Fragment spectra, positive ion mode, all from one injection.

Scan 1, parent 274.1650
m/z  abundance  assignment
221.117  999  C13H17O3+
193.123  991  C12H17O2+
239.129  981
113.060  795  C6H9O2+
111.080  543  C7H11O+
What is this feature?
Ion formula C13H24NO5+; adduct and structure open. A better scan would help confirm this. Estimated probability 0.95. Elutes at 4.0 min. CE 30.

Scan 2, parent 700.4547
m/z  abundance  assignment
184.073  999  C5H15NO4P+
700.457  52  precursor
184.095  22
86.096  21
What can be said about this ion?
Likely the lipid PS 31:2 (C37H68NO10P, [M+H-H2O]+). A better scan would help confirm this. Estimated probability 0.77. Elutes at 4.0 min. CE 30.

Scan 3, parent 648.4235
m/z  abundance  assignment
184.073  999  C5H15NO4P+
648.424  51  precursor
474.735  29
507.372  27
395.171  24
131.087  22
184.094  22
485.363  20
Which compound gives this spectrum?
Best ion formula, uncertain: C33H63NO9P+. Estimated probability 0.56. Elutes at 4.0 min. CE 30.

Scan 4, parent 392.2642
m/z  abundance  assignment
88.112  999  C5H14N+
149.024  872  C8H5O3+
97.065  612  C6H9O+
150.027  394
123.080  371  C8H11O+
95.085  368  C7H11+
147.900  271
130.823  244
What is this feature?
Best ion formula, uncertain: C19H38NO7+. Another ion of the same compound would help confirm this. Estimated probability 0.83. The spectrum may be mixed. Elutes at 4.0 min. CE 30.

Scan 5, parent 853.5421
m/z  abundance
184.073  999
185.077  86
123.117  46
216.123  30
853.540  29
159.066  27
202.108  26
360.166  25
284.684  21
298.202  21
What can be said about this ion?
Best ion formula, uncertain: C46H79NO11P+. Likely class: Glycerophospholipids. What was isolated is the M+1 isotope of that ion. Estimated probability 0.79. The spectrum may be mixed. Elutes at 4.0 min. CE 30.

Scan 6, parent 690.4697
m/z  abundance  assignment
184.073  999  C5H15NO4P+
690.475  39  precursor
184.052  30
86.096  21
184.095  20
What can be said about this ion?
Tentatively the lipid PC 28:2;O (C36H68NO9P, [M+H]+). Estimated probability 0.76. Elutes at 4.0 min. CE 30.

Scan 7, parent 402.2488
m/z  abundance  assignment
102.128  999  C6H16N+
88.112  927  C5H14N+
248.065  583
238.897  534
Annotation?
Best ion formula, uncertain: C20H36NO7+. Another ion of the same compound would help confirm this. Estimated probability 0.67. The spectrum may be mixed. Elutes at 4.0 min. CE 30.

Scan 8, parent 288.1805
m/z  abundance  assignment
106.086  999  C4H12NO2+
88.076  573  C4H10NO+
227.204  211
92.048  197
91.927  186
245.789  175
175.795  173
What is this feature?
Ion formula C14H26NO5+; adduct and structure open. A better scan would help confirm this. Estimated probability 0.96. The spectrum may be mixed. Elutes at 4.0 min. CE 30.

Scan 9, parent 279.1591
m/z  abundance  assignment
149.023  999  C8H5O3+
57.070  36
Best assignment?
C16H23O4+; most likely C16H22O4 as [M+H]+. No structure assigned. Likely class: Benzene and substituted derivatives. Estimated probability 0.73. Elutes at 4.1 min. CE 30.
Chance of each structure for C16H22O4 [M+H]+: Dibutyl phthalate, CCCCOC(=O)c1ccccc1C(=O)OCCCC 32% | Diisobutyl phthalate, CC(C)COC(=O)c1ccccc1C(=O)OCC(C)C 7% | Octyl hydrogen phthalate, CCCCCCCCOC(=O)c1ccccc1C(=O)O 3% | none of these 58%

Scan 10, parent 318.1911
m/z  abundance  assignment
97.065  999  C6H9O+
99.044  980  C5H7O2+
101.060  919  C5H9O2+
115.075  744  C6H11O2+
113.059  731  C6H9O2+
132.890  490
157.086  485  C8H13O3+
123.832  459
169.085  459  C9H13O3+
123.116  411
Annotation?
Best ion formula, uncertain: C15H28NO6+. Estimated probability 0.87. Elutes at 4.1 min. CE 30.

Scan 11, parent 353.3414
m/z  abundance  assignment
123.117  999  C9H15+
109.101  979  C8H13+
111.117  929  C8H15+
69.070  839  C5H9+
83.085  732  C6H11+
97.101  658  C7H13+
95.086  624  C7H11+
137.132  581  C10H17+
151.149  545  C11H19+
57.070  407  C4H9+
125.133  395  C9H17+
123.080  388  C8H11O+
81.070  326  C6H9+
87.910  310
67.070  259
What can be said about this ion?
C23H45O2+; most likely C23H44O2 as [M+H]+. No structure assigned. Estimated probability 0.85. Elutes at 4.1 min. CE 30.

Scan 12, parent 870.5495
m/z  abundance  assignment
184.073  999  C5H15NO4P+
824.504  72  C44H75NO11P+
870.545  45  precursor
125.000  23
185.076  22
Identity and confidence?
Best ion formula, uncertain: C46H81NO12P+. Estimated probability 0.82. Elutes at 4.1 min. CE 30.
Chance of each structure for C46H81NO12P [M+H]+: CCCCCC(O)C=CC1C(=O)CC(O)C1CCCCCCC(=O)OCC(COP(=O)(O)OCC[N+](C)(C)C)OC(=O)CCCCCCCCc1oc(CCC)c(C)c1C 6% | CCCCCC(O)C=CC1C(=O)CC(O)C1CCCCCCC(=O)OC(COC(=O)CCCCCCCCc1oc(CCC)c(C)c1C)COP(=O)(O)OCC[N+](C)(C)C 6% | none of these 88%

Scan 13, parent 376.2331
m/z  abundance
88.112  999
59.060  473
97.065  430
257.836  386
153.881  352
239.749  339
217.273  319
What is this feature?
Best ion formula, uncertain: C18H34NO7+. A better scan would help confirm this. Much of the strong signal is not assigned to this ion. Elutes at 4.1 min. CE 30.

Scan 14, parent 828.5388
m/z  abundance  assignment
184.073  999  C5H15NO4P+
828.534  40  precursor
104.107  23
125.000  23
Best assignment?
[M+H]+ of C44H78NO11P; a weak lead is CCCCCC=CCC1C(=CC2OC2CCCC(=O)OC(COC(=O)CCCCCCCCCCCCCCC)COP(=O)([O-])OCC[N+](C)(C)C)C(=O)CC1O or something close to it. Likely class: Glycerophospholipids. Estimated probability 0.50. Elutes at 4.1 min. CE 30.
Chance of each structure for C44H78NO11P [M+H]+: CCCCCC=CCC1C(=CC2OC2CCCC(=O)OC(COC(=O)CCCCCCCCCCCCCCC)COP(=O)([O-])OCC[N+](C)(C)C)C(=O)CC1O 41% | CCCCCCC=CCCCCCCCC(=O)OCC(COP(=O)([O-])OCC[N+](C)(C)C)OC(=O)CCCC=CCC1C(=O)CC(O)C1C=CC(O)CCCCC 3% | none of these 56%

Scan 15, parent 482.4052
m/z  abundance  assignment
341.305  999
133.086  460
89.060  387
283.175  268  C12H27O7+
177.113  167
342.307  155
88.112  131
155.010  101
310.310  97
109.101  84  C8H13+
134.087  76
295.279  70
Which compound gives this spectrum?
C25H56NO7+; most likely C25H52O7 as [M+NH4]+. No structure assigned. Estimated probability 0.80. The spectrum may be mixed. Elutes at 4.1 min. CE 30.
Chance of each structure for C25H52O7 [M+NH4]+: CCCCCCCCCCCCCOCCOCCOCCOCCOCCOCCO 30% | CCCCCCCCCCCC(C)OCCOCCOCCOCCOCCOCCO (in silico) 6% | none of these 64%

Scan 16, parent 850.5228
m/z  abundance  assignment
184.073  999  C5H15NO4P+
667.454  59
185.078  39
791.445  26
184.052  25
329.086  21
124.999  21
850.526  20  precursor
Identity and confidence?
Best ion formula, uncertain: C46H77NO11P+. Estimated probability 0.82. Elutes at 4.1 min. CE 30.

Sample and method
Source: Caenorhabditis elegans
MS platform: Thermo Orbitrap ID-X Tribrid
Method: positive mode lipidomics, C18
Material: whole worms (day 1 adults)
Time: day 1 adult
Genotype: osm-8(dr170) mutant
Medium: NGM plates with OP50, 51 mM NaCl
This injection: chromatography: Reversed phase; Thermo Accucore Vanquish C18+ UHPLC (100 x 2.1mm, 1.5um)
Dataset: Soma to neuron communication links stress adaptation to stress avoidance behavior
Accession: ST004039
